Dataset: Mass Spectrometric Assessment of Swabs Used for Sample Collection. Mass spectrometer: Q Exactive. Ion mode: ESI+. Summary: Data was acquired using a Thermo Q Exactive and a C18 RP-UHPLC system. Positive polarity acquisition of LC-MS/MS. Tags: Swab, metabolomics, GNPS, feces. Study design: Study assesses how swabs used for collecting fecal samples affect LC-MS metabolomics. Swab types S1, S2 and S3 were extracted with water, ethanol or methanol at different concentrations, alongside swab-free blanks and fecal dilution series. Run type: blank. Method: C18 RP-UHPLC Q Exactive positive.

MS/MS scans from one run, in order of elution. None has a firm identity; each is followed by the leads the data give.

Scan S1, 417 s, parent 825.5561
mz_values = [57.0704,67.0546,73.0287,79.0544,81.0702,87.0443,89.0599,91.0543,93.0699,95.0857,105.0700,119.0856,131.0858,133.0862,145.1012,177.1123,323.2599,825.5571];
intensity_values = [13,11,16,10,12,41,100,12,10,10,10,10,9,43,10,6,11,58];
annotation = ["C4H9+","C5H7+","C3H5O2+","C6H7+","C6H9+","C4H7O2+","C4H9O2+","C7H7+","C7H9+","C7H11+","C8H9+","C9H11+","C10H11+","","C11H13+","","C20H35O3+","C40H82NaO15+ (precursor)"]
Likely formula C40H82O15 ([M+Na]+, ion C40H82NaO15+). This ion alone may not settle the call. (p = 0.82)

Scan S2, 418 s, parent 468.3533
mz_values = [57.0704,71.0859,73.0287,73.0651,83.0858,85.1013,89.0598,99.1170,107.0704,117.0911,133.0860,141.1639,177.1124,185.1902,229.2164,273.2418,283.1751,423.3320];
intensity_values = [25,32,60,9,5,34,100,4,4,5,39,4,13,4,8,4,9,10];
annotation = ["C4H9+","C5H11+","C3H5O2+","C4H9O+","C6H11+","C6H13+","C4H9O2+","C7H15+","C4H11O3+","C6H13O2+","","C10H21+","","C12H25O+","C14H29O2+","C16H33O3+ (loss of C7H17NO5)","C12H27O7+ (loss of C11H23NO)","C22H47O7+ (loss of CH3NO)"]
Likely formula C23H46O8 ([M+NH4]+, ion C23H50NO8+). (p = 0.82).
Structure candidates for C23H46O8 [M+NH4]+, most likely first: CCCCCCCCCCOCCOCCOCCOCCOCCOCCOC=O (in silico), p=19% | not listed, p=81%

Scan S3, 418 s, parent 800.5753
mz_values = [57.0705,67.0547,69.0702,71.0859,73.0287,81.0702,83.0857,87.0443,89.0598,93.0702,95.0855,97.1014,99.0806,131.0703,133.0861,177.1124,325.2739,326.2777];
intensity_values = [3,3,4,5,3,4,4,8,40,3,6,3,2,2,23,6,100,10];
annotation = ["","","","C5H11+","","C6H9+","","C4H7O2+","C4H9O2+","","C7H11+","","","","","","C20H37O3+",""]
Tentative composition C40H82NO14+. (p = 0.59)

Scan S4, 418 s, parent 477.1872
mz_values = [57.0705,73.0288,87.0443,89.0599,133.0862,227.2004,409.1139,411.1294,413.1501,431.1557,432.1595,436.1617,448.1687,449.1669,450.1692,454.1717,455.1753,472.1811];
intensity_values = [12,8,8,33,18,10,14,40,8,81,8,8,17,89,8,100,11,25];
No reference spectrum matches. No confident formula. Low-mass fragments fit 89.0599 C4H9O2+, 87.0443 C4H7O2+, 73.0288 C3H5O2+, 57.0705 C4H9+.

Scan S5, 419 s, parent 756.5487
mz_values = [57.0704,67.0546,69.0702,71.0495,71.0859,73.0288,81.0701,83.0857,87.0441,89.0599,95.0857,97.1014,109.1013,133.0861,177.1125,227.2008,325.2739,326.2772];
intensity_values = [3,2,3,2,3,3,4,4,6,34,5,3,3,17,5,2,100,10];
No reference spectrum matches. No confident formula. Low-mass fragments fit 89.0599 C4H9O2+, 87.0441 C4H7O2+.

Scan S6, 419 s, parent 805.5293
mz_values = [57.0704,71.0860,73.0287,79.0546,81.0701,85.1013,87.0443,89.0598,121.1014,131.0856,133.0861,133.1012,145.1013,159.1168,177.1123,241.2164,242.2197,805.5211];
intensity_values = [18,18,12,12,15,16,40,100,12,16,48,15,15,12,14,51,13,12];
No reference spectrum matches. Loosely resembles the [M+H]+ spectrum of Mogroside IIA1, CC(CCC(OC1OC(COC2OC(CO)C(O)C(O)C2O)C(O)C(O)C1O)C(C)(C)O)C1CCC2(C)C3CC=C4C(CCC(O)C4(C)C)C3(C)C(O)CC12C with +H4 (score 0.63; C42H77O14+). No confident formula. Low-mass fragments fit 159.1168 C12H15+, 145.1013 C11H13+, 131.0856 C10H11+, 121.1014 C9H13+, 89.0598 C4H9O2+, 87.0443 C4H7O2+, 85.1013 C6H13+, 81.0701 C6H9+, 79.0546 C6H7+, 73.0287 C3H5O2+, 71.0860 C5H11+, 57.0704 C4H9+.

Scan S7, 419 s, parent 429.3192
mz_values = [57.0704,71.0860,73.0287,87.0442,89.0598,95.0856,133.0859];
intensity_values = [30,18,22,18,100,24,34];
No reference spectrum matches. Tentative formulas, best first: C24H45O6+ (score 0.47, explains 100%). Low-mass fragments fit 95.0856 C7H11+, 89.0598 C4H9O2+, 87.0442 C4H7O2+, 73.0287 C3H5O2+, 71.0860 C5H11+, 57.0704 C4H9+.

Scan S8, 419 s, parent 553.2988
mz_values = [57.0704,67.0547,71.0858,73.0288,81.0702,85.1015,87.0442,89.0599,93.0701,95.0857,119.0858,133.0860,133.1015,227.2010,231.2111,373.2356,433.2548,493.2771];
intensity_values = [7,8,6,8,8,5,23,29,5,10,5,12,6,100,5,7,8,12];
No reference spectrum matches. Tentative formulas, best first: C27H46NaO10+ (score 0.28, explains 100%). Neutral losses: C2H4O2 to 493.2771. Low-mass fragments fit 119.0858 C9H11+, 95.0857 C7H11+, 89.0599 C4H9O2+, 87.0442 C4H7O2+, 85.1015 C6H13+, 81.0702 C6H9+, 73.0288 C3H5O2+, 71.0858 C5H11+, 67.0547 C5H7+, 57.0704 C4H9+.

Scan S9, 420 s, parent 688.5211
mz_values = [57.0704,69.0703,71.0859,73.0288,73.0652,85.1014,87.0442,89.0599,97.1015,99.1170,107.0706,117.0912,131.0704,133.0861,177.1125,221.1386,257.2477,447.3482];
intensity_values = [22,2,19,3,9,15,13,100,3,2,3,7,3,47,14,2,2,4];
annotation = ["C4H9+","","C5H11+","","C4H9O+","C6H13+","C4H7O2+","C4H9O2+","","","","C6H13O2+","","","","","",""]
Tentatively CCCCCCCCCCCCOCCOCCOCCOCCOCCOCCOCCOCCOCCOCCOCCO or a related isomer (C34H70O12, [M+NH4]+). Class: Organooxygen compounds. (p = 0.57).
Structure candidates for C34H70O12 [M+NH4]+, most likely first: CCCCCCCCCCCCOCCOCCOCCOCCOCCOCCOCCOCCOCCOCCOCCO, p=57% | not listed, p=43%

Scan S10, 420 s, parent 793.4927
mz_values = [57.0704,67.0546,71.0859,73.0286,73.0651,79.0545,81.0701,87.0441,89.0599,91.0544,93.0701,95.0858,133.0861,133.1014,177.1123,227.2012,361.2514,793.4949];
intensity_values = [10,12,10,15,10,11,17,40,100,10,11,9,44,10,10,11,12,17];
annotation = ["C4H9+","C5H7+","C5H11+","C3H5O2+","C4H9O+","C6H7+","C6H9+","C4H7O2+","C4H9O2+","C7H7+","C7H9+","C7H11+","","","","C14H27O2+","","C38H74NaO15+ (precursor)"]
Likely formula C38H74O15 ([M+Na]+, ion C38H74NaO15+). This ion alone may not settle the call. (p = 0.79)

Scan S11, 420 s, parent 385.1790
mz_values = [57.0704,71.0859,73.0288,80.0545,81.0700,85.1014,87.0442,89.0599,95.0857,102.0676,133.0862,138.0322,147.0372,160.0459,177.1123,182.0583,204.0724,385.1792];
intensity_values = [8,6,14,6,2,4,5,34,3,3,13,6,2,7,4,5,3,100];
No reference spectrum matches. Tentative formulas, best first: C18H29N2O5S+ (score 0.09, explains 80%). Low-mass fragments fit 95.0857 C7H11+, 89.0599 C4H9O2+, 87.0442 C4H7O2+, 85.1014 C6H13+, 81.0700 C6H9+, 73.0288 C3H5O2+, 71.0859 C5H11+, 57.0704 C4H9+.

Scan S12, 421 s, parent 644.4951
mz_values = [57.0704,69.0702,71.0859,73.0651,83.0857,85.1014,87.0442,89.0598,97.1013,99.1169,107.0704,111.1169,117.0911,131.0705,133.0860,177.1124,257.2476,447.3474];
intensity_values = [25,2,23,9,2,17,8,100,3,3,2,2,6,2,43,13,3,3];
annotation = ["C4H9+","","C5H11+","C4H9O+","","C6H13+","C4H7O2+","C4H9O2+","","","","","C6H13O2+","","","","",""]
Tentatively CCCCCCCCCCCCOCCOCCOCCOCCOCCOCCOCCOCCOCCOCCO or a related isomer (C32H66O11, [M+NH4]+). Class: Organooxygen compounds. (p = 0.54).
Structure candidates for C32H66O11 [M+NH4]+, most likely first: CCCCCCCCCCCCOCCOCCOCCOCCOCCOCCOCCOCCOCCOCCO, p=54% | not listed, p=46%

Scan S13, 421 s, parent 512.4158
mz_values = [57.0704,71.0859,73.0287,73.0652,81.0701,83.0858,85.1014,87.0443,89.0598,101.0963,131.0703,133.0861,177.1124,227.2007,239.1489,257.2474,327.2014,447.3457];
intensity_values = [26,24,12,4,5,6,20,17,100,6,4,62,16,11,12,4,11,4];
annotation = ["C4H9+","C5H11+","C3H5O2+","","C6H9+","C6H11+","C6H13+","C4H7O2+","C4H9O2+","C6H13O+","","","","C14H27O2+","C10H23O6+","C16H33O2+","C14H31O8+ (loss of C12H27N)",""]
Tentatively Dodecylheptaglycol, CCCCCCCCCCCCOCCOCCOCCOCCOCCOCCOCCO or a related isomer (C26H54O8, [M+NH4]+). (p = 0.53).
Structure candidates for C26H54O8 [M+NH4]+, most likely first: Dodecylheptaglycol, CCCCCCCCCCCCOCCOCCOCCOCCOCCOCCOCCO, p=53% | not listed, p=47%

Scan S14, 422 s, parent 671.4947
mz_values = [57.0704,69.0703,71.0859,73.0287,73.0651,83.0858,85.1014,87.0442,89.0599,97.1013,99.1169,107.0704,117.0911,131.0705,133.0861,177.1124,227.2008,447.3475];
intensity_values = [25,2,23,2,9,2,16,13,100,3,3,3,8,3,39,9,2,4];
annotation = ["C4H9+","","C5H11+","","C4H9O+","","C6H13+","C4H7O2+","C4H9O2+","","","","C6H13O2+","","","","",""]
Tentatively CCCCCCCCCCCCOCCOCCOCCOCCOCCOCCOCCOCCOCCOCCOCCO or a related isomer (C34H70O12, [M+H]+). (p = 0.52).
Structure candidates for C34H70O12 [M+H]+, most likely first: CCCCCCCCCCCCOCCOCCOCCOCCOCCOCCOCCOCCOCCOCCOCCO, p=52% | not listed, p=48%

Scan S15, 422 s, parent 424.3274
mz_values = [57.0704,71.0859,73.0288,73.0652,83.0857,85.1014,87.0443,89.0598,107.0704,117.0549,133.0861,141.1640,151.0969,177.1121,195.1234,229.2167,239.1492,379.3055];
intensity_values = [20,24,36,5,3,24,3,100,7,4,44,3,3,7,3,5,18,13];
annotation = ["C4H9+","C5H11+","C3H5O2+","C4H9O+","","C6H13+","","C4H9O2+","C4H11O3+","C5H9O3+","","","","","","C14H29O2+ (loss of C7H17NO5)","C10H23O6+ (loss of C11H23NO)","C20H43O6+ (loss of CH3NO)"]
Likely formula C21H42O7 ([M+NH4]+, ion C21H46NO7+). (p = 0.82).
Structure candidates for C21H42O7 [M+NH4]+, most likely first: CCCCCCCCCCOCCOCCOCCOCCOCCOC=O (in silico), p=17% | not listed, p=83%

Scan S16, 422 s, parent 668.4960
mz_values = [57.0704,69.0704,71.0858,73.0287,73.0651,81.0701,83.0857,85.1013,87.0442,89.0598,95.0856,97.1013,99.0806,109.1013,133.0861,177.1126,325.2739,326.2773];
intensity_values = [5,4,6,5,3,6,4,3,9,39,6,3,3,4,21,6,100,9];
annotation = ["C4H9+","","C5H11+","C3H5O2+","","C6H9+","C6H11+","","C4H7O2+","C4H9O2+","C7H11+","","","C8H13+","","","C20H37O3+",""]
Likely formula C34H66O11 ([M+NH4]+, ion C34H70NO11+). (p = 0.80)

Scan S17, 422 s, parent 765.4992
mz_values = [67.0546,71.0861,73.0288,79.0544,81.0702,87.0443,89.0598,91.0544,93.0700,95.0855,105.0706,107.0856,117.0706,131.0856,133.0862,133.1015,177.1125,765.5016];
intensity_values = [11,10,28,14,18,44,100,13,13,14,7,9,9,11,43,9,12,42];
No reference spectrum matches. No confident formula. Low-mass fragments fit 131.0856 C10H11+, 117.0706 C9H9+, 107.0856 C8H11+, 105.0706 C8H9+, 95.0855 C7H11+, 93.0700 C7H9+, 91.0544 C7H7+, 89.0598 C4H9O2+, 87.0443 C4H7O2+, 81.0702 C6H9+, 79.0544 C6H7+, 73.0288 C3H5O2+, 71.0861 C5H11+, 67.0546 C5H7+.

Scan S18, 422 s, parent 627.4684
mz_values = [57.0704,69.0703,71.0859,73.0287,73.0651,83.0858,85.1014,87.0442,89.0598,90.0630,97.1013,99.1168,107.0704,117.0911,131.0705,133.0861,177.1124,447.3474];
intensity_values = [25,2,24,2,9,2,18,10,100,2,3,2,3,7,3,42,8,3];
annotation = ["C4H9+","","C5H11+","","C4H9O+","","C6H13+","C4H7O2+","C4H9O2+","","","","","C6H13O2+","","","",""]
Tentatively CCCCCCCCCCCCOCCOCCOCCOCCOCCOCCOCCOCCOCCOCCO or a related isomer (C32H66O11, [M+H]+). Class: Organooxygen compounds. (p = 0.54).
Structure candidates for C32H66O11 [M+H]+, most likely first: CCCCCCCCCCCCOCCOCCOCCOCCOCCOCCOCCOCCOCCOCCO, p=54% | not listed, p=46%

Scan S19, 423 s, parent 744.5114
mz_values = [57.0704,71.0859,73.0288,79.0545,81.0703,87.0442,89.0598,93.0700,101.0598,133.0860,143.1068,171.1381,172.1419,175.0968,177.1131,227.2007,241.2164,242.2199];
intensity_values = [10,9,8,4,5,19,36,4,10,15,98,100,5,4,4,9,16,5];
annotation = ["C4H9+","C5H11+","C3H5O2+","C6H7+","C6H9+","C4H7O2+","C4H9O2+","","C5H9O2+","","C8H15O2+","C10H19O2+","","","","C14H27O2+","C15H29O2+",""]
Tentatively CCCCCCCC(=O)OCCOCCOCCOCCOCCOCCOCCOCCOCCOCCOCCOC(=O)CCCCC or a related isomer (C36H70O14, [M+NH4]+). (p = 0.51).
Structure candidates for C36H70O14 [M+NH4]+, most likely first: CCCCCCCC(=O)OCCOCCOCCOCCOCCOCCOCCOCCOCCOCCOCCOC(=O)CCCCC, p=20% | CCCCCC(=O)OCCOCCOCCOCCOCCOCCOCCOCCOCCOCCOCCOC(=O)C(CC)CCCC, p=15% | not listed, p=65%

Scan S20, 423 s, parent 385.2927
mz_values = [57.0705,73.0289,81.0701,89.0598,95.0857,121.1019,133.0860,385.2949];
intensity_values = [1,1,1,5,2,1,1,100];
annotation = ["C4H9+","C3H5O2+","C6H9+","","C7H11+","C9H13+","","C20H42NaO5+ (precursor)"]
Tentatively 3,6,9,12-Tetraoxatetracosan-1-ol, CCCCCCCCCCCCOCCOCCOCCOCCO or a related isomer (C20H42O5, [M+Na]+). Class: Organooxygen compounds. This ion alone may not settle the call. (p = 0.57)

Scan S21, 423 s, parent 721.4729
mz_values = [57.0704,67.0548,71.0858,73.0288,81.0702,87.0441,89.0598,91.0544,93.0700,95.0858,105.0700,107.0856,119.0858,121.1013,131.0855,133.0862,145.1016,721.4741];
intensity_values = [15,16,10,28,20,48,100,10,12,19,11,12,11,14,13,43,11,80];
annotation = ["C4H9+","C5H7+","C5H11+","C3H5O2+","C6H9+","C4H7O2+","C4H9O2+","C7H7+","C7H9+","C7H11+","C8H9+","C8H11+","C9H11+","C9H13+","C10H11+","","C11H13+","C35H70NaO13+ (precursor)"]
Tentative composition C35H70NaO13+. This ion alone may not settle the call. (p = 0.66)

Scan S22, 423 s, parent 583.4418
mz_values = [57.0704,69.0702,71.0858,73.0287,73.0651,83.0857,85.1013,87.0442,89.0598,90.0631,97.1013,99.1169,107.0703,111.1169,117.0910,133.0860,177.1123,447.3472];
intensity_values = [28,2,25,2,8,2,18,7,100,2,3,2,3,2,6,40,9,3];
annotation = ["C4H9+","","C5H11+","","C4H9O+","","C6H13+","C4H7O2+","C4H9O2+","","","","","","C6H13O2+","","",""]
[M+H]+ of C30H62O10; probably Polidocanol, CCCCCCCCCCCCOCCOCCOCCOCCOCCOCCOCCOCCOCCO or a near isomer. (p = 0.87).
Structure candidates for C30H62O10 [M+H]+, most likely first: Polidocanol, CCCCCCCCCCCCOCCOCCOCCOCCOCCOCCOCCOCCOCCO, p=87% | not listed, p=13%

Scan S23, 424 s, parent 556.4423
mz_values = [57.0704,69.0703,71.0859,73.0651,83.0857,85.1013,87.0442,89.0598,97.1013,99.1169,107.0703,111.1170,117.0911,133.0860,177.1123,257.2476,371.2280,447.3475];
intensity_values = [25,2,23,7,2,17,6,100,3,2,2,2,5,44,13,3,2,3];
annotation = ["C4H9+","","C5H11+","C4H9O+","","C6H13+","C4H7O2+","C4H9O2+","","","","","C6H13O2+","","","","",""]
[M+NH4]+ of C28H58O9; probably Octaethylene glycol monododecyl ether, CCCCCCCCCCCCOCCOCCOCCOCCOCCOCCOCCOCCO or a near isomer. (p = 0.74).
Structure candidates for C28H58O9 [M+NH4]+, most likely first: Octaethylene glycol monododecyl ether, CCCCCCCCCCCCOCCOCCOCCOCCOCCOCCOCCOCCO, p=74% | not listed, p=26%

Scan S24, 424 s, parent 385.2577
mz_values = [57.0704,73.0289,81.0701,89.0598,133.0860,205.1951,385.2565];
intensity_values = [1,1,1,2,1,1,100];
annotation = ["C4H9+","C3H5O2+","C6H9+","C4H9O2+","","C15H25+ (loss of C4H13NaO6)","C19H38NaO6+ (precursor)"]
Tentative composition C19H38NaO6+. This ion alone may not settle the call. (p = 0.60)

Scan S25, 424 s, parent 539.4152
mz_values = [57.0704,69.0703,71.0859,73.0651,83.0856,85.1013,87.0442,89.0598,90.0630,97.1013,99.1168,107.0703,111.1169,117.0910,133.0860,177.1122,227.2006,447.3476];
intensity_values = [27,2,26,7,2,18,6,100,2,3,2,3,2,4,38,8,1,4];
annotation = ["C4H9+","","C5H11+","C4H9O+","","C6H13+","C4H7O2+","C4H9O2+","","","","","","C6H13O2+","","","",""]
[M+H]+ of C28H58O9; probably Octaethylene glycol monododecyl ether, CCCCCCCCCCCCOCCOCCOCCOCCOCCOCCOCCOCCO or a near isomer. (p = 0.72).
Structure candidates for C28H58O9 [M+H]+, most likely first: Octaethylene glycol monododecyl ether, CCCCCCCCCCCCOCCOCCOCCOCCOCCOCCOCCOCCO, p=72% | not listed, p=28%
